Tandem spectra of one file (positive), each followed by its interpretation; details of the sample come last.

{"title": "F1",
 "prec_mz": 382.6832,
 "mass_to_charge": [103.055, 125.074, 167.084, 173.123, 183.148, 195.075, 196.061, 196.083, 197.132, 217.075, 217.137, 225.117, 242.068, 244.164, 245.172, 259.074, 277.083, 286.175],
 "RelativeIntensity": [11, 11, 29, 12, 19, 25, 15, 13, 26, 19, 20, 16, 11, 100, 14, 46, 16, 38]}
Low-mass fragments fit 103.055 C8H7+. Retention time: 2.4 min.

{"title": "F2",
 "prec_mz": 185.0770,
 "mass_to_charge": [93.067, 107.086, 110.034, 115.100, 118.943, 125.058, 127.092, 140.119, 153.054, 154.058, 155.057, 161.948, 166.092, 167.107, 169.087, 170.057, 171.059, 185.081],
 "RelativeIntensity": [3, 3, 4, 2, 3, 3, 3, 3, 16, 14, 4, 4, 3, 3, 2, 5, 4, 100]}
Precursor loses CH4O to 153.054, C2H4O2 to 125.058. Low-mass fragments fit 110.034 C4H4N3O+. Retention time: 2.4 min.

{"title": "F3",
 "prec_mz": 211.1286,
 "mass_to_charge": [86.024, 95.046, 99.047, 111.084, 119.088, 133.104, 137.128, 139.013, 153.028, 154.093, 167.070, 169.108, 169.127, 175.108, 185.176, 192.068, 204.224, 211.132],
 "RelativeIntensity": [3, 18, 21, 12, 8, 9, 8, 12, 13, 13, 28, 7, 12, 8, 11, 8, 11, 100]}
Precursor loses 2 H2O to 175.108. Retention time: 2.4 min.

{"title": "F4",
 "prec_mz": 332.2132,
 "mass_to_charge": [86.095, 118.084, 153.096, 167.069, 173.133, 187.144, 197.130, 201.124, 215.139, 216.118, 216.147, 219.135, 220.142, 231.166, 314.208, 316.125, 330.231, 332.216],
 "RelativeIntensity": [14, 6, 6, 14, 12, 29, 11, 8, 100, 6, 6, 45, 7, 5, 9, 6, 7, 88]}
Low-mass fragments fit 173.133 C13H17+, 86.095 C5H12N+. Retention time: 2.5 min.

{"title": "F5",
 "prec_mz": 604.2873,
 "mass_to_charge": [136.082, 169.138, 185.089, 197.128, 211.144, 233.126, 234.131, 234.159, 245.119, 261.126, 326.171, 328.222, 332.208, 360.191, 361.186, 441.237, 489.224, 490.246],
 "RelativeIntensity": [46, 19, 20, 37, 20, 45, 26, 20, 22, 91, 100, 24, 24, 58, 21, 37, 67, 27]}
Tentatively beta-casochemotide-1, CC(C)C(NC(=O)C1CCCN1C(=O)C(N)Cc1ccc(O)cc1)C(=O)NC(CCC(=O)O)C(=O)N1CCCC1C(=O)O or a related isomer (C29H41N5O9, [M+H]+). Likely class: Polypeptides. A better scan would help confirm this. (p = 0.67). Retention time: 2.5 min.
Candidates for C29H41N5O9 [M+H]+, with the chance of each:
beta-casochemotide-1, CC(C)C(NC(=O)C1CCCN1C(=O)C(N)Cc1ccc(O)cc1)C(=O)NC(CCC(=O)O)C(=O)N1CCCC1C(=O)O (67%)
not listed (33%)

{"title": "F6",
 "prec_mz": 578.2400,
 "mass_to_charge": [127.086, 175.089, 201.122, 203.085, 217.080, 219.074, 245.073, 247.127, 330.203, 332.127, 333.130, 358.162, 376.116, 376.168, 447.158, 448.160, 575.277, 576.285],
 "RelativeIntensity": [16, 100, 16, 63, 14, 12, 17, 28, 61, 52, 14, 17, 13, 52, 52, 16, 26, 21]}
Ion formula probably C23H40N5O10S+. This spectrum alone may not be enough to confirm it. (p = 0.55). Retention time: 2.6 min.

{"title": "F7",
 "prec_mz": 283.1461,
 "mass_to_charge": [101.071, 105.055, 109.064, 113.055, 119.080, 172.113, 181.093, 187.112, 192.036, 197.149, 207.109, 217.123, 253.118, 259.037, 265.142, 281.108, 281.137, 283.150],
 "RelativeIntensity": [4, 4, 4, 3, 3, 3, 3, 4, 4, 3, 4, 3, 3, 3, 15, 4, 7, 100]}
Precursor loses C3H2O3 to 197.149. Low-mass fragments fit 172.113 C12H14N+, 101.071 C4H9N2O+. Retention time: 2.7 min.

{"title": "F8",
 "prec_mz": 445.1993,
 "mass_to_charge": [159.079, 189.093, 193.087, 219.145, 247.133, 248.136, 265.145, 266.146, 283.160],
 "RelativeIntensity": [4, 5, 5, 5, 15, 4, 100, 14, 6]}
No confident match or formula. Retention time: 2.7 min.

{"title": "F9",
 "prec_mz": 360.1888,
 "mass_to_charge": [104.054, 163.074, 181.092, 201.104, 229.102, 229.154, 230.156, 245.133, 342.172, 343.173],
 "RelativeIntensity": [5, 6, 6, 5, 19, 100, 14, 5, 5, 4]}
Tentatively Met-Pro-Ile, CCC(C)C(NC(=O)C1CCCN1C(=O)C(N)CCSC)C(=O)O or a related isomer (C16H29N3O4S, [M+H]+). A better scan would help confirm this. (p = 0.51). Retention time: 2.7 min.
Candidates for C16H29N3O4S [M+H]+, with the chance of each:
Met-Pro-Ile, CCC(C)C(NC(=O)C1CCCN1C(=O)C(N)CCSC)C(=O)O (20%)
Met-Pro-Leu, CSCCC(N)C(=O)N1CCCC1C(=O)NC(CC(C)C)C(=O)O (15%)
not listed (65%)

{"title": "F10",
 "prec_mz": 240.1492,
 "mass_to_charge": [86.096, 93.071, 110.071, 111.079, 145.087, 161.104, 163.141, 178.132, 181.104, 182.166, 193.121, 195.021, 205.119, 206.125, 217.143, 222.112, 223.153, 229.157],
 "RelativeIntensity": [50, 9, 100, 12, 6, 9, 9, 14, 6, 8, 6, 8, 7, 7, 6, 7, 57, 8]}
Low-mass fragments fit 93.071 C7H9+, 86.096 C5H12N+. Commonly read as 86.096 (leucine or isoleucine immonium), though other structures fit. Retention time: 2.7 min.

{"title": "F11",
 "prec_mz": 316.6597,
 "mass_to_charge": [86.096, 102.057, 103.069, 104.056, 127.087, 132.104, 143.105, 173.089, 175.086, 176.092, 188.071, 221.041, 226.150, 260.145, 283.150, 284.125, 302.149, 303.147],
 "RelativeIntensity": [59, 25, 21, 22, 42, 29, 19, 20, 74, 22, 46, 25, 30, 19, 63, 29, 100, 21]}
Low-mass fragments fit 86.096 C5H12N+. Commonly read as 86.096 (leucine or isoleucine immonium), though other structures fit. Retention time: 2.7 min.

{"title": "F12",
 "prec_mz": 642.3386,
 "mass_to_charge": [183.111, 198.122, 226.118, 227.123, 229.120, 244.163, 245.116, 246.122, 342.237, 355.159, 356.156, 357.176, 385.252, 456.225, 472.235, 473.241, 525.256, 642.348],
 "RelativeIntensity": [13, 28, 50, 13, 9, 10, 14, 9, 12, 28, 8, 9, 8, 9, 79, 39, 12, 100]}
C28H48N7O10+; most likely C28H47N7O10 as [M+H]+. No structure assigned. A better scan would help confirm this. (p = 0.86). Retention time: 2.8 min.

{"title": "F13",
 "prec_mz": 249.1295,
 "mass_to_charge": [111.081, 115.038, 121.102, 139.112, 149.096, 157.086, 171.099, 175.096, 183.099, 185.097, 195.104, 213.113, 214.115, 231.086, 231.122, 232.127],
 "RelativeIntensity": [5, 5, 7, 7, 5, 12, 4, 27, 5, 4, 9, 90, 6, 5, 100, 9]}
Precursor loses H2O to 231.122. Low-mass fragments fit 121.102 C9H13+. Candidate ion formulas, none certain: C11H21O6+, score 0.71. If right, neutral C11H20O6, [M+H]+. Retention time: 2.8 min.

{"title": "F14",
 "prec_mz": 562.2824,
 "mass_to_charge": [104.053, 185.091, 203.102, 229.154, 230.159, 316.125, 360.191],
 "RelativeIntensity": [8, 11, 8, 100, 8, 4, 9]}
C24H44N5O8S+; most likely C24H43N5O8S as [M+H]+. No structure assigned. (p = 0.89). Retention time: 2.9 min.

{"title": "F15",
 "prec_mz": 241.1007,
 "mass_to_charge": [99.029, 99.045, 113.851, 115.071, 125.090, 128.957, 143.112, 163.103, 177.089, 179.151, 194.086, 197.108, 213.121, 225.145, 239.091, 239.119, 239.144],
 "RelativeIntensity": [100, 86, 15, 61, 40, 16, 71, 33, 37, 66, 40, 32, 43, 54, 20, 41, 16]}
The ion is C10H18NaO5+. This ion alone may not settle the call. Retention time: 3.0 min.

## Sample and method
Organism: Mus musculus
Mass spectrometer: maXis
Preparation in this study: Mouse samples and SA113 culture extracts (EtOAc/CHCl3 or MeOH) analysed by LC-MS on a maXis qTOF instrument.
Run details: group: G1
Data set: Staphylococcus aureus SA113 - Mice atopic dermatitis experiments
Tags: atopic dermatitis, Staphylococcus aureus
